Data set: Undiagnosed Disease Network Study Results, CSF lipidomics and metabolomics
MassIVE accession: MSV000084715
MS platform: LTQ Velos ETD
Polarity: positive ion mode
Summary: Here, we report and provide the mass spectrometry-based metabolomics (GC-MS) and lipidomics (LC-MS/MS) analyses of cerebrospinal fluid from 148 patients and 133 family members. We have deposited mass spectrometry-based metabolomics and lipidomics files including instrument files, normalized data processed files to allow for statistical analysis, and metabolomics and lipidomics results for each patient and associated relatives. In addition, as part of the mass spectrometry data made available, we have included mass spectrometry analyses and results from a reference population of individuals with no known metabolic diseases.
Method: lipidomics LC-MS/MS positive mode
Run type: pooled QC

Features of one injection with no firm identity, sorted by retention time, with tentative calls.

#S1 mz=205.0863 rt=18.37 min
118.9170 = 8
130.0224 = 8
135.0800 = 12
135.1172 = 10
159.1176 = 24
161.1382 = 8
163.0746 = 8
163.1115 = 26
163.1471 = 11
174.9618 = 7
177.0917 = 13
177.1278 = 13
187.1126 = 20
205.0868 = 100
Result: Ion formula probably C12H13O3+. This scan alone may not settle the call.

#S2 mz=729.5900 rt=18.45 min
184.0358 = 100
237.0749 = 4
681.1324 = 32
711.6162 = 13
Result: Ion formula C41H82N2O6P+; adduct and structure open. This scan alone may not settle the call.

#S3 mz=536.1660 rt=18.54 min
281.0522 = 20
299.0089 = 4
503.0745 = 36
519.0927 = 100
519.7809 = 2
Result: Reads as siloxane background ion. This scan alone may not settle the call. (p = 0.93)

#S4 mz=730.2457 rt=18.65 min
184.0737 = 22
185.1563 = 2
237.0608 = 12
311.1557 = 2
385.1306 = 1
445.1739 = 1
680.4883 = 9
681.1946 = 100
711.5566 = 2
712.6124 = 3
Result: Formula candidates: C34H40N3O15+ (score 0.17, explains 75%).

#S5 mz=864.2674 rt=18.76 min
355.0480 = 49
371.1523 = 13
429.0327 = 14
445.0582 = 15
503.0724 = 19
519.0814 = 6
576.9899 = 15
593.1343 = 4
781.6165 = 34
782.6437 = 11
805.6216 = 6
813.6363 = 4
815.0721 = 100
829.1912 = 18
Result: Reads as siloxane background ion. This scan alone may not settle the call. (p = 0.93)

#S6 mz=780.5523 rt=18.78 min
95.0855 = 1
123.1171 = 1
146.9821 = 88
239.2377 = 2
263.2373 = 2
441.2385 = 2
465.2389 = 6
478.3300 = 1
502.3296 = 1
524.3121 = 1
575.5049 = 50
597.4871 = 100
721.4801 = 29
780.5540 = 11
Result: C42H80NNaO8P+; most likely C42H80NO8P as [M+Na]+. No structure assigned. Class: Glycerophospholipids. (p = 0.83)

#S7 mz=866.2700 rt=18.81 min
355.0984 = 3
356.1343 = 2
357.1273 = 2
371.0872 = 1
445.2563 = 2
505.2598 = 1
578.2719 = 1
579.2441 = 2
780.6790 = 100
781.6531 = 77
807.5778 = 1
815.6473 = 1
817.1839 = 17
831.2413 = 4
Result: Reads as siloxane background ion. This scan alone may not settle the call. (p = 0.92)

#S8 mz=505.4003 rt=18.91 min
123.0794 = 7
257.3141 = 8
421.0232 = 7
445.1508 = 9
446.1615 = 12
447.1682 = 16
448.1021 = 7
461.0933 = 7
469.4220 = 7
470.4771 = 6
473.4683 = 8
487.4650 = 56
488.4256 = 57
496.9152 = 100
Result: Ion formula probably C30H53N2O4+. This scan alone may not settle the call.

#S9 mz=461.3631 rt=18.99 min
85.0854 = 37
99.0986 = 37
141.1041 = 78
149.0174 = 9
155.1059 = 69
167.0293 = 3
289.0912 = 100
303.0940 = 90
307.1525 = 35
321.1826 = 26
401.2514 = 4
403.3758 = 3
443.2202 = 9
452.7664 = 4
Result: Ion formula C29H49O4+; adduct and structure open. This scan alone may not settle the call. Much of the strong signal is not assigned to this ion.

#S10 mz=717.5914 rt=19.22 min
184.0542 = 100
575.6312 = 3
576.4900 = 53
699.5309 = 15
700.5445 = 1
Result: Ion formula probably C40H82N2O6P+. This scan alone may not settle the call. Much of the strong signal is not assigned to this ion.

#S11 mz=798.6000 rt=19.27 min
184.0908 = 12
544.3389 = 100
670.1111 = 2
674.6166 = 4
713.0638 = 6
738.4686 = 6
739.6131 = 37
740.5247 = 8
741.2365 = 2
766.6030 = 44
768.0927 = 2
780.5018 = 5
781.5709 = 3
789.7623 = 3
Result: Ion formula C45H85NO8P+; adduct and structure open. This scan alone may not settle the call.

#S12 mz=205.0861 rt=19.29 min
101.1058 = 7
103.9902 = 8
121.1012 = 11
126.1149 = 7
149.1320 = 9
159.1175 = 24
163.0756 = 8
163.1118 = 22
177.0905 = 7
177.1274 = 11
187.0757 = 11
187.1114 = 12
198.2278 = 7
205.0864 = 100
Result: Assigned ions: 187.0757 C12H11O2+, 121.1012 C9H13+. Ion formula probably C12H13O3+.

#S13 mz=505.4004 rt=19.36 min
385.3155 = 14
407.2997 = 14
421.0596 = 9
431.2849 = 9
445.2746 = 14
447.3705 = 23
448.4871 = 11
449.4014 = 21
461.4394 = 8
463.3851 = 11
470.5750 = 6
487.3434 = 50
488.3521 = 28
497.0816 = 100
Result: Ion formula probably C30H53N2O4+. This scan alone may not settle the call.

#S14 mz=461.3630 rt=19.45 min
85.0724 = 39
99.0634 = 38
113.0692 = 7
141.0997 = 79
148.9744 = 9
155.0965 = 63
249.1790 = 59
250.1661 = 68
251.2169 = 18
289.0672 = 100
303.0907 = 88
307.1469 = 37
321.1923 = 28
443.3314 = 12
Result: Ion formula probably C29H49O4+. This scan alone may not settle the call. Much of the strong signal is not assigned to this ion.

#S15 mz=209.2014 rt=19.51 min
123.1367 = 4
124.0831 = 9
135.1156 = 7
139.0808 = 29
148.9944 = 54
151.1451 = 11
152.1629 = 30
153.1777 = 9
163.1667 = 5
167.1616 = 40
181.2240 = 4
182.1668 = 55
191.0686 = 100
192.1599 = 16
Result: Ion formula C13H25N2+; adduct and structure open. This scan alone may not settle the call.

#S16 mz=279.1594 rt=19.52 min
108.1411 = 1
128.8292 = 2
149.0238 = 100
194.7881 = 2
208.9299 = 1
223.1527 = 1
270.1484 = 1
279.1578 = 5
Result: C16H23O4+; most likely C16H22O4 as [M+H]+. No structure assigned. Class: Benzene and substituted derivatives. (p = 0.87).
Structure candidates for C16H22O4 [M+H]+, most likely first: Diisobutyl phthalate, CC(C)COC(=O)c1ccccc1C(=O)OCC(C)C, p=0.30; Dibutyl phthalate, CCCCOC(=O)c1ccccc1C(=O)OCCCC, p=0.07; Octyl hydrogen phthalate, CCCCCCCCOC(=O)c1ccccc1C(=O)O, p=0.06; something else, p=0.57

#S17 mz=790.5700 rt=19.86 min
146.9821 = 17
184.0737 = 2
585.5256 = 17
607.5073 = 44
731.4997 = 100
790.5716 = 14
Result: Main product ions: 731.4997 C41H73NaO7P+, 585.5256 C39H69O3+, 146.9821 C2H5NaO4P+. C44H82NNaO7P+; most likely C44H82NO7P as [M+Na]+. No structure assigned. Class: Glycerophospholipids. (p = 0.77)

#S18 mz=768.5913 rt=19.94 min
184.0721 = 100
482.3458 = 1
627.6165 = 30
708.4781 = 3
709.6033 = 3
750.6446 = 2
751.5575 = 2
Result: Ion formula probably C44H83NO7P+.

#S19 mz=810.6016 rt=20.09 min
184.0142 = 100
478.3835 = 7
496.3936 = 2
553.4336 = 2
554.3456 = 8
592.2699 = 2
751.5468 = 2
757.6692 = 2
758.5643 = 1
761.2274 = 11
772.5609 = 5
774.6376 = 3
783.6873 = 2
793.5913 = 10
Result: Ion formula probably C46H85NO8P+. Class: Glycerophospholipids. (p = 0.79)

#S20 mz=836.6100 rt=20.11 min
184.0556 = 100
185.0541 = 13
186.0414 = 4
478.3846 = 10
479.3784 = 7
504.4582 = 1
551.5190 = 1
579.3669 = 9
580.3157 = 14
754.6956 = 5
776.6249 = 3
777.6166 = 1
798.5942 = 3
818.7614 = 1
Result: Ion formula probably C44H86NO13+. This scan alone may not settle the call. Much of the strong signal is not assigned to this ion.

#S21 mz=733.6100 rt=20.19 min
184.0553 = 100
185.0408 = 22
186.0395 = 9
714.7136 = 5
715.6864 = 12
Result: Ion formula probably C42H86O7P+. This scan alone may not settle the call. Much of the strong signal is not assigned to this ion.

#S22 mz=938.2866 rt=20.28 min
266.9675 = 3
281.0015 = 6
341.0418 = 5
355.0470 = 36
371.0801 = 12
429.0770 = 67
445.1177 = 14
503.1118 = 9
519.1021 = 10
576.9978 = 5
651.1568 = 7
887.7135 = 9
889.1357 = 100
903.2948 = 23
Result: Reads as siloxane background ion. This scan alone may not settle the call. (p = 0.93)

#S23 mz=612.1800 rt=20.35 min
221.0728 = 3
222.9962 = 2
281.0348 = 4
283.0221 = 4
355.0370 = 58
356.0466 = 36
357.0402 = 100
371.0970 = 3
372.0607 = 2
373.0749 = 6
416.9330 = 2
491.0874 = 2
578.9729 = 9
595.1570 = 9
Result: Reads as siloxane background ion. This scan alone may not settle the call. (p = 0.91)

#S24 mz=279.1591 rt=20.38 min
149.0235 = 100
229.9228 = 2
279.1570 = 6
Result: C16H23O4+; most likely C16H22O4 as [M+H]+. No structure assigned. This scan alone may not settle the call. (p = 0.90).
Structure candidates for C16H22O4 [M+H]+, most likely first: Dibutyl phthalate, CCCCOC(=O)c1ccccc1C(=O)OCCCC, p=0.30; Diisobutyl phthalate, CC(C)COC(=O)c1ccccc1C(=O)OCC(C)C, p=0.05; Octyl hydrogen phthalate, CCCCCCCCOC(=O)c1ccccc1C(=O)O, p=0.04; something else, p=0.61

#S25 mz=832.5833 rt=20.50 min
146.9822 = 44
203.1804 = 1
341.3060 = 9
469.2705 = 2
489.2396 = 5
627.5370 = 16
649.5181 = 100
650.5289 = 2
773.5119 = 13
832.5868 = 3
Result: Main product ions: 773.5119 C43H75NaO8P+, 627.5370 C41H71O4+, 146.9822 C2H5NaO4P+. A weak lead: PC 38:4, C46H84NO8P, [M+Na]+. (p = 0.50)

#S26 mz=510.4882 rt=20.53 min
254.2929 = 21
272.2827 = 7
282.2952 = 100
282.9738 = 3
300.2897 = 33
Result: Ion formula probably C32H64NO3+. Much of the strong signal is not assigned to this ion.

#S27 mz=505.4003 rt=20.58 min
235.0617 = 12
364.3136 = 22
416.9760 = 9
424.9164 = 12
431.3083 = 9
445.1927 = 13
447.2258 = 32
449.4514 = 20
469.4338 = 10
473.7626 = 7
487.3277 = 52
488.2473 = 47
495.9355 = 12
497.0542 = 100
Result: Ion formula probably C30H53N2O4+. This scan alone may not settle the call. Much of the strong signal is not assigned to this ion.

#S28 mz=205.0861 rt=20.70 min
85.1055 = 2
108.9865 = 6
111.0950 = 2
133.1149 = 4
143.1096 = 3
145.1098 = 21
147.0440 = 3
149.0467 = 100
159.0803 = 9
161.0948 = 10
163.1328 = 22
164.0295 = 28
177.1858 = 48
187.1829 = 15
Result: Ion formula probably C12H13O3+. Much of the strong signal is not assigned to this ion.

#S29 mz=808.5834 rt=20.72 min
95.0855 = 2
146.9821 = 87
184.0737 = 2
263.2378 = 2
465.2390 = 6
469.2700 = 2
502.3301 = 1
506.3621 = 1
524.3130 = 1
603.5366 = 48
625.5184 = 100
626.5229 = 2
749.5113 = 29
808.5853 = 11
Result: Ion formula probably C44H84NNaO8P+. Class: Glycerophospholipids. (p = 0.64)
